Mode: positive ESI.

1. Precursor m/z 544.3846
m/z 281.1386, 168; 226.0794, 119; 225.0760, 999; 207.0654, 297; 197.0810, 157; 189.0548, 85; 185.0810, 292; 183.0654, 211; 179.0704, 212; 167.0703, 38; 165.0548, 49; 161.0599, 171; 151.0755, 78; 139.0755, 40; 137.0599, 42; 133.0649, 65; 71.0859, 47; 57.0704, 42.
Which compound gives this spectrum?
Likely formula C29H50O8 ([M+NH4]+, ion C29H54NO8+). This scan alone may not settle the call. Eluted at 416 s.
Peak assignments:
- 57.0704 C4H9+
- 71.0859 C5H11+
- 133.0649 C9H9O+
- 137.0599 C8H9O2+
- 139.0755 C8H11O2+
- 151.0755 C9H11O2+
- 161.0599 C10H9O2+
- 165.0548 C9H9O3+
- 179.0704 C10H11O3+
- 183.0654 C9H11O4+
- 185.0810 C9H13O4+
- 189.0548 C11H9O3+
- 197.0810 C10H13O4+
- 207.0654 C11H11O4+
- 225.0760 C11H13O5+
- 281.1386 C15H21O5+

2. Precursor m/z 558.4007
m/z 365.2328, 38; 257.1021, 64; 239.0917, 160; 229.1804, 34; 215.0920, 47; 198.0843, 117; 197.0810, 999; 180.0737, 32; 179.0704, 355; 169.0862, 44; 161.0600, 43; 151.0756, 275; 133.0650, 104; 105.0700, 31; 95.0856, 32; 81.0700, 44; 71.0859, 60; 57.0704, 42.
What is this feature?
Likely formula C30H52O8 ([M+NH4]+, ion C30H56NO8+). Eluted at 416 s.
Peak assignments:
- 57.0704 C4H9+
- 71.0859 C5H11+
- 81.0700 C6H9+
- 133.0650 C9H9O+
- 151.0756 C9H11O2+
- 161.0600 C10H9O2+
- 169.0862 C9H13O3+
- 179.0704 C10H11O3+
- 197.0810 C10H13O4+
- 215.0920 C10H15O5+
- 239.0917 C12H15O5+
- 257.1021 C12H17O6+

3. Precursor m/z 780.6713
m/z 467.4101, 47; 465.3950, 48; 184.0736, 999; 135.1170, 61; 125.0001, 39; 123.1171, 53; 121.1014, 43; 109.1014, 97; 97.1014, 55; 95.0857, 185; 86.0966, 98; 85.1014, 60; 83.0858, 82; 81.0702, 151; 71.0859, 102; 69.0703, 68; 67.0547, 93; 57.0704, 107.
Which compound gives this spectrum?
By mass alone: 135.1170 C10H15+, 123.1171 C9H15+, 109.1014 C8H13+, 97.1014 C7H13+, 95.0857 C7H11+, 86.0966 C5H12N+, 85.1014 C6H13+, 83.0858 C6H11+, 81.0702 C6H9+, 71.0859 C5H11+, 69.0703 C5H9+, 67.0547 C5H7+, 57.0704 C4H9+. Eluted at 417 s.

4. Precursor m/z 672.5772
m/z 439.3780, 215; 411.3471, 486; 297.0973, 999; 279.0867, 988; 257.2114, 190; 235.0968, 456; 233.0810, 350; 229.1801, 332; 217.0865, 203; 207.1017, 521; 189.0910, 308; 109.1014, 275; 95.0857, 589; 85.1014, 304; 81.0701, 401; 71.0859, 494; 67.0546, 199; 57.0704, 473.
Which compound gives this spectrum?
Best ion formula, uncertain: C39H78NO7+. This scan alone may not settle the call. Eluted at 419 s.
Peak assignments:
- 57.0704 C4H9+
- 67.0546 C5H7+
- 71.0859 C5H11+
- 81.0701 C6H9+
- 85.1014 C6H13+
- 95.0857 C7H11+
- 109.1014 C8H13+
- 189.0910 C12H13O2+
- 207.1017 C12H15O3+
- 217.0865 C13H13O3+
- 229.1801 C13H25O3+
- 235.0968 C13H15O4+
- 257.2114 C15H29O3+
- 411.3471 C25H47O4+
- 439.3780 C27H51O4+

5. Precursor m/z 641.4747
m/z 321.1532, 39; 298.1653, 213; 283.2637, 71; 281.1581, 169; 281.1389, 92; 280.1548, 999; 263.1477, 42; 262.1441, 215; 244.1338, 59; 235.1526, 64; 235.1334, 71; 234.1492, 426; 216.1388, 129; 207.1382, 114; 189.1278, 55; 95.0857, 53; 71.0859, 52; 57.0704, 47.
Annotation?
Best ion formula, uncertain: C35H65N2O8+. Eluted at 420 s.
Peak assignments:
- 57.0704 C4H9+
- 71.0859 C5H11+
- 95.0857 C7H11+
- 189.1278 C13H17O+
- 207.1382 C13H19O2+
- 216.1388 C14H18NO+
- 234.1492 C14H20NO2+
- 235.1334 C14H19O3+
- 244.1338 C15H18NO2+
- 262.1441 C15H20NO3+
- 280.1548 C15H22NO4+
- 281.1389 C15H21O5+
- 283.2637 C18H35O2+
- 298.1653 C15H24NO5+

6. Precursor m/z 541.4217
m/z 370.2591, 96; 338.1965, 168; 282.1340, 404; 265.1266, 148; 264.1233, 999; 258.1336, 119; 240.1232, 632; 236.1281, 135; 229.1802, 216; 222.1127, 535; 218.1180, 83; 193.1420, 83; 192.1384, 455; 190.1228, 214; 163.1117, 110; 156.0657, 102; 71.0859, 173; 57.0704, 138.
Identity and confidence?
Formula candidates: C30H57N2O6+, score 0.78. If right, neutral C30H53NO6, [M+NH4]+. If C30H57N2O6+: assigned ions: 370.2591 C20H36NO5+, 282.1340 C14H20NO5+, 264.1233 C14H18NO4+, 258.1336 C12H20NO5+, 240.1232 C12H18NO4+, 236.1281 C13H18NO3+, 229.1802 C13H25O3+, 222.1127 C12H16NO3+, 218.1180 C13H16NO2+, 192.1384 C12H18NO+, 190.1228 C12H16NO+, 163.1117 C11H15O+, 156.0657 C7H10NO3+, 71.0859 C5H11+, 57.0704 C4H9+. Eluted at 420 s.

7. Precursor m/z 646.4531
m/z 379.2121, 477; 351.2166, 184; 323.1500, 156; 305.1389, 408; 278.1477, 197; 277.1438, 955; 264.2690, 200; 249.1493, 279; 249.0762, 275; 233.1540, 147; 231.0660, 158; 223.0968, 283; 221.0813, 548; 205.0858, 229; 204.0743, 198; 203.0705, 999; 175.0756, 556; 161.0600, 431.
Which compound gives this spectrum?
Unknown. Eluted at 420 s.

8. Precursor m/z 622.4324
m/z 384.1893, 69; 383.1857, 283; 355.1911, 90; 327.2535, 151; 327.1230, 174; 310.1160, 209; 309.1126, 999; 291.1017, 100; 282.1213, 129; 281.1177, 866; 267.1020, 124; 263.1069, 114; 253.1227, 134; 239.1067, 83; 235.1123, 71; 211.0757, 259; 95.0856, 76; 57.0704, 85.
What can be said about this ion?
By mass alone: 95.0856 C7H11+, 57.0704 C4H9+. Eluted at 421 s.

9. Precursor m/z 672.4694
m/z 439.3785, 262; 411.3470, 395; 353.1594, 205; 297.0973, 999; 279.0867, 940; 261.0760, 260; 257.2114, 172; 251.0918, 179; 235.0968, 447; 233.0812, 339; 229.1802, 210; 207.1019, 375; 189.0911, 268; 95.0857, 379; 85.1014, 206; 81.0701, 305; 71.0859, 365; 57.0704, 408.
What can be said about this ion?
By mass alone: 95.0857 C7H11+, 85.1014 C6H13+, 81.0701 C6H9+, 71.0859 C5H11+, 57.0704 C4H9+. Eluted at 422 s.

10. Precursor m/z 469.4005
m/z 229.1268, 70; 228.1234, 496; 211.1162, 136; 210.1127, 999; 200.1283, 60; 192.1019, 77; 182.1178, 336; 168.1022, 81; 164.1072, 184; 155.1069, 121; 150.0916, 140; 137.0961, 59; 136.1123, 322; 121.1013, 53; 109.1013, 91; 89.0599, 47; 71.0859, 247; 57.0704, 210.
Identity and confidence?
Best ion formula, uncertain: C27H53N2O4+. This ion alone may not settle the call. Eluted at 422 s.
Peak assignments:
- 57.0704 C4H9+
- 71.0859 C5H11+
- 109.1013 C8H13+
- 121.1013 C9H13+
- 136.1123 C9H14N+
- 137.0961 C9H13O+
- 150.0916 C9H12NO+
- 155.1069 C9H15O2+
- 164.1072 C10H14NO+
- 168.1022 C9H14NO2+
- 182.1178 C10H16NO2+
- 192.1019 C11H14NO2+
- 200.1283 C10H18NO3+
- 210.1127 C11H16NO3+
- 228.1234 C11H18NO4+

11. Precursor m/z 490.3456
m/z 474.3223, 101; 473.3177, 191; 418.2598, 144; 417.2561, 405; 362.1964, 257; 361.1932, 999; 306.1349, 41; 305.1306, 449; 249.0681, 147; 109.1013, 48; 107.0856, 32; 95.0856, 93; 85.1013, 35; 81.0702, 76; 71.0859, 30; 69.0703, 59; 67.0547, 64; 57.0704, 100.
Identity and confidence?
Best ion formula, uncertain: C29H49NO3P+. Likely class: Benzene and substituted derivatives. This scan alone may not settle the call. Eluted at 422 s.
Candidates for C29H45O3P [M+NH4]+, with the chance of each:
- bis(2,4-ditert-butylphenyl) methyl phosphite, COP(Oc1ccc(C(C)(C)C)cc1C(C)(C)C)Oc1ccc(C(C)(C)C)cc1C(C)(C)C, p=29%
- CC(C)(C)c1ccc(OP(C)(=O)Oc2ccc(C(C)(C)C)cc2C(C)(C)C)c(C(C)(C)C)c1, p=8%
- none of these, p=63%
Peak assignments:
- 57.0704 C4H9+
- 67.0547 C5H7+
- 69.0703 C5H9+
- 81.0702 C6H9+
- 95.0856 C7H11+
- 109.1013 C8H13+
- 249.0681 C13H14O3P+
- 305.1306 C17H22O3P+
- 361.1932 C21H30O3P+
- 417.2561 C25H38O3P+ (C4H11N lost)
- 473.3177 C29H46O3P+ (NH3 lost)

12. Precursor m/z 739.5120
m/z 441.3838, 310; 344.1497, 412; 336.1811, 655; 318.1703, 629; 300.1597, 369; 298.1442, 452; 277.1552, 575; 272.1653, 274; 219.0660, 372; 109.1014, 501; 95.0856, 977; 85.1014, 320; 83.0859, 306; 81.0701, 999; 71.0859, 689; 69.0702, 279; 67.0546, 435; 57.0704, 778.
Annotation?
By mass alone: 109.1014 C8H13+, 95.0856 C7H11+, 85.1014 C6H13+, 83.0859 C6H11+, 81.0701 C6H9+, 71.0859 C5H11+, 69.0702 C5H9+, 67.0546 C5H7+, 57.0704 C4H9+. Formula candidates: C40H71N2O10+, score 0.47. Eluted at 423 s.

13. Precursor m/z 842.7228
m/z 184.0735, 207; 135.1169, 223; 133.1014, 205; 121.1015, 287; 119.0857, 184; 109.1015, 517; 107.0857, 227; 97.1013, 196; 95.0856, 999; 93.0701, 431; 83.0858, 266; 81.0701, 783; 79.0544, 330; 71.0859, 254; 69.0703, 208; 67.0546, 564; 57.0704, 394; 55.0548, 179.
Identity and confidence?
Best ion formula, uncertain: C53H96NO6+. Eluted at 425 s.
Peak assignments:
- 55.0548 C4H7+
- 57.0704 C4H9+
- 67.0546 C5H7+
- 69.0703 C5H9+
- 71.0859 C5H11+
- 79.0544 C6H7+
- 81.0701 C6H9+
- 83.0858 C6H11+
- 93.0701 C7H9+
- 95.0856 C7H11+
- 97.1013 C7H13+
- 107.0857 C8H11+
- 109.1015 C8H13+
- 119.0857 C9H11+
- 121.1015 C9H13+
- 133.1014 C10H13+
- 135.1169 C10H15+
- 184.0735 C9H12O4+•

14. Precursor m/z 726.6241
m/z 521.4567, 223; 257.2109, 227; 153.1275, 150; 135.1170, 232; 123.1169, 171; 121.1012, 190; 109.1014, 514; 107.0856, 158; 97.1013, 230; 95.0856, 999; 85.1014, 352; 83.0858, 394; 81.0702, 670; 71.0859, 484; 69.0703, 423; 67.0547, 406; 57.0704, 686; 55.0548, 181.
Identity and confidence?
Formula candidates: C43H84NO7+, score 0.84. If right, neutral C43H83NO7, [M+H]+. If C43H84NO7+: main product ions: 521.4567 C33H61O4+, 257.2109 C15H29O3+, 153.1275 C10H17O+, 135.1170 C10H15+, 123.1169 C9H15+, 121.1012 C9H13+, 109.1014 C8H13+, 107.0856 C8H11+, 97.1013 C7H13+, 95.0856 C7H11+, 85.1014 C6H13+, 83.0858 C6H11+, 81.0702 C6H9+, 71.0859 C5H11+, 69.0703 C5H9+, 67.0547 C5H7+, 57.0704 C4H9+, 55.0548 C4H7+. Eluted at 425 s.

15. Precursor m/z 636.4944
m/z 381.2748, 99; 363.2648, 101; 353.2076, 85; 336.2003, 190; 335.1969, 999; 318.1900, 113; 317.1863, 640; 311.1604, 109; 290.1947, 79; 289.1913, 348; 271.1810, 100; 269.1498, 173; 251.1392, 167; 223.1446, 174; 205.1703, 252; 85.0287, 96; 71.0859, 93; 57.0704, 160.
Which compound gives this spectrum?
By mass alone: 85.0287 C4H5O2+, 71.0859 C5H11+, 57.0704 C4H9+. Eluted at 425 s.

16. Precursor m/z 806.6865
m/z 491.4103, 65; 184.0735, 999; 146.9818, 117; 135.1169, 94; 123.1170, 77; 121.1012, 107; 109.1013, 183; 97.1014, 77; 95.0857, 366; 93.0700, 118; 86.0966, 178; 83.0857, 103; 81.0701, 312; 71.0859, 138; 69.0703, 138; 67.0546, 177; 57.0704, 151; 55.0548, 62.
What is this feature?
By mass alone: 135.1169 C10H15+, 123.1170 C9H15+, 121.1012 C9H13+, 109.1013 C8H13+, 97.1014 C7H13+, 95.0857 C7H11+, 93.0700 C7H9+, 86.0966 C5H12N+, 83.0857 C6H11+, 81.0701 C6H9+, 71.0859 C5H11+, 69.0703 C5H9+, 67.0546 C5H7+, 57.0704 C4H9+, 55.0548 C4H7+. Eluted at 426 s.

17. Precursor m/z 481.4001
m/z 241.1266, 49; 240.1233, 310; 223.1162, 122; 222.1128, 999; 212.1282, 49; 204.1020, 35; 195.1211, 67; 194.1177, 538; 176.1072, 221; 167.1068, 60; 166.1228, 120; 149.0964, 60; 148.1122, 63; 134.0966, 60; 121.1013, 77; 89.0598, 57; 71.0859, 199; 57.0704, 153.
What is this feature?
Likely formula C28H49NO4 ([M+NH4]+, ion C28H53N2O4+). Eluted at 426 s.
Peak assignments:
- 57.0704 C4H9+
- 71.0859 C5H11+
- 121.1013 C9H13+
- 134.0966 C9H12N+
- 148.1122 C10H14N+
- 149.0964 C10H13O+
- 166.1228 C10H16NO+
- 167.1068 C10H15O2+
- 176.1072 C11H14NO+
- 194.1177 C11H16NO2+
- 212.1282 C11H18NO3+
- 222.1128 C12H16NO3+
- 240.1233 C12H18NO4+

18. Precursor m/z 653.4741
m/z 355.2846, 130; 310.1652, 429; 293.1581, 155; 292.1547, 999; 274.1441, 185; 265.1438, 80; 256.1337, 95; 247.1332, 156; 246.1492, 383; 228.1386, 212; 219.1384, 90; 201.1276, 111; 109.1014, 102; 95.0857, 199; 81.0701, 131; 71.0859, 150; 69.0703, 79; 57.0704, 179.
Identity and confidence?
Best ion formula, uncertain: C36H65N2O8+. Eluted at 426 s.
Peak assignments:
- 57.0704 C4H9+
- 69.0703 C5H9+
- 71.0859 C5H11+
- 81.0701 C6H9+
- 95.0857 C7H11+
- 109.1014 C8H13+
- 201.1276 C14H17O+
- 219.1384 C14H19O2+
- 228.1386 C15H18NO+
- 246.1492 C15H20NO2+
- 247.1332 C15H19O3+
- 256.1337 C16H18NO2+
- 265.1438 C15H21O4+
- 274.1441 C16H20NO3+
- 292.1547 C16H22NO4+
- 310.1652 C16H24NO5+
- 355.2846 C21H39O4+

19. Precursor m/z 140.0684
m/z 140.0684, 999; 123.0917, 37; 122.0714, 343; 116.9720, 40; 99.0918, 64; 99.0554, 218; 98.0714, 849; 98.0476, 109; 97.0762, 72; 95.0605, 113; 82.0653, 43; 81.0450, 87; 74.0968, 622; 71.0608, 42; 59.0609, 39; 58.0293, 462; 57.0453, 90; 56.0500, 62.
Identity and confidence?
Ion formula C5H11NNaO2+; adduct and structure open. This ion alone may not settle the call. Eluted at 426 s.

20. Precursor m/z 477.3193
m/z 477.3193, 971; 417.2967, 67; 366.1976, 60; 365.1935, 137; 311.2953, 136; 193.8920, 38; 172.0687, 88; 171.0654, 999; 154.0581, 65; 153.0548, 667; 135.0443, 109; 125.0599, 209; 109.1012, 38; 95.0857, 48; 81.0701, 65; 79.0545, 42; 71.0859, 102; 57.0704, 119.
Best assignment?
Best ion formula, uncertain: C26H46NaO6+. Eluted at 426 s.
Peak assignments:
- 57.0704 C4H9+
- 71.0859 C5H11+
- 79.0545 C6H7+
- 81.0701 C6H9+
- 95.0857 C7H11+
- 125.0599 C7H9O2+
- 135.0443 C8H7O2+
- 153.0548 C8H9O3+
- 171.0654 C8H11O4+
- 311.2953 C20H39O2+
- 365.1935 C18H30NaO6+
- 477.3193 C26H46NaO6+ (precursor)

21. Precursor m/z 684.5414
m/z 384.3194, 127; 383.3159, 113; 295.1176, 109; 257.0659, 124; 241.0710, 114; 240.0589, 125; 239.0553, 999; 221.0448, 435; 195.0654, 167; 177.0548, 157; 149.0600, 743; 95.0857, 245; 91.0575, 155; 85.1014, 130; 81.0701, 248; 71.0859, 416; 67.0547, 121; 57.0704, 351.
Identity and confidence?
Best ion formula, uncertain: C39H74NO8+. Eluted at 427 s.
Peak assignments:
- 57.0704 C4H9+
- 67.0547 C5H7+
- 71.0859 C5H11+
- 81.0701 C6H9+
- 85.1014 C6H13+
- 95.0857 C7H11+
- 149.0600 C9H9O2+
- 177.0548 C10H9O3+
- 195.0654 C10H11O4+
- 221.0448 C11H9O5+
- 239.0553 C11H11O6+
- 241.0710 C11H13O6+
- 257.0659 C11H13O7+
- 295.1176 C15H19O6+
- 383.3159 C23H43O4+

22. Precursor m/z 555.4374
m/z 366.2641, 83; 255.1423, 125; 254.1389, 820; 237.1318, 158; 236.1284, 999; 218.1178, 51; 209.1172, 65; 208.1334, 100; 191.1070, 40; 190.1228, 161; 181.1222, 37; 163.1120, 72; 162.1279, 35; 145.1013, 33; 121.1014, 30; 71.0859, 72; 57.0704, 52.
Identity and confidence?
Best ion formula, uncertain: C31H59N2O6+. Eluted at 428 s.
Peak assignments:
- 57.0704 C4H9+
- 71.0859 C5H11+
- 163.1120 C11H15O+
- 190.1228 C12H16NO+
- 191.1070 C12H15O2+
- 208.1334 C12H18NO2+
- 209.1172 C12H17O3+
- 218.1178 C13H16NO2+
- 236.1284 C13H18NO3+
- 254.1389 C13H20NO4+
- 366.2641 C21H36NO4+

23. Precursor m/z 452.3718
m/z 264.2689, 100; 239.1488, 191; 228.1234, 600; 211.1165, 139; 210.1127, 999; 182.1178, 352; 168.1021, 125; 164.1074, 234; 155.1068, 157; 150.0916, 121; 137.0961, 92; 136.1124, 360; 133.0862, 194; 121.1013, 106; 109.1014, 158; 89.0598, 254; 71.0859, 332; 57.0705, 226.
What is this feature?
Best ion formula, uncertain: C27H50NO4+. Eluted at 428 s.
Peak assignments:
- 57.0705 C4H9+
- 71.0859 C5H11+
- 109.1014 C8H13+
- 121.1013 C9H13+
- 136.1124 C9H14N+
- 137.0961 C9H13O+
- 150.0916 C9H12NO+
- 155.1068 C9H15O2+
- 164.1074 C10H14NO+
- 168.1021 C9H14NO2+
- 182.1178 C10H16NO2+
- 210.1127 C11H16NO3+
- 228.1234 C11H18NO4+
- 264.2689 C18H34N+

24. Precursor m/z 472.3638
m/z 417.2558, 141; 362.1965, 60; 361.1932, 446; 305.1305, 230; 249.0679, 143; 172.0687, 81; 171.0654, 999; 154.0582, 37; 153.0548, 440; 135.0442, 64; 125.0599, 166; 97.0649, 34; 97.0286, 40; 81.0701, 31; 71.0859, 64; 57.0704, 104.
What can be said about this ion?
Likely formula C26H46O6 ([M+NH4]+, ion C26H50NO6+). Eluted at 428 s.
Peak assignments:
- 57.0704 C4H9+
- 71.0859 C5H11+
- 97.0286 C5H5O2+
- 125.0599 C7H9O2+
- 135.0442 C8H7O2+
- 153.0548 C8H9O3+
- 171.0654 C8H11O4+

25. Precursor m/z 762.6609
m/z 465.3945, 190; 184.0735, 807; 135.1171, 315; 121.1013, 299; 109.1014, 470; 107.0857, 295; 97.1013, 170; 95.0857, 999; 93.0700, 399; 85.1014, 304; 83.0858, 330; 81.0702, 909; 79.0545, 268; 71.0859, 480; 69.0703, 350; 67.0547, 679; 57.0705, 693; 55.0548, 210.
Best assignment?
By mass alone: 135.1171 C10H15+, 121.1013 C9H13+, 109.1014 C8H13+, 107.0857 C8H11+, 97.1013 C7H13+, 95.0857 C7H11+, 93.0700 C7H9+, 85.1014 C6H13+, 83.0858 C6H11+, 81.0702 C6H9+, 79.0545 C6H7+, 71.0859 C5H11+, 69.0703 C5H9+, 67.0547 C5H7+, 57.0705 C4H9+, 55.0548 C4H7+. Eluted at 429 s.

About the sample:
Organism or sample type: Mus musculus
Mass spectrometer: Q Exactive
Sample: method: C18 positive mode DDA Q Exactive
Title: Maternal Infant Mouse Antibiotics
Accession: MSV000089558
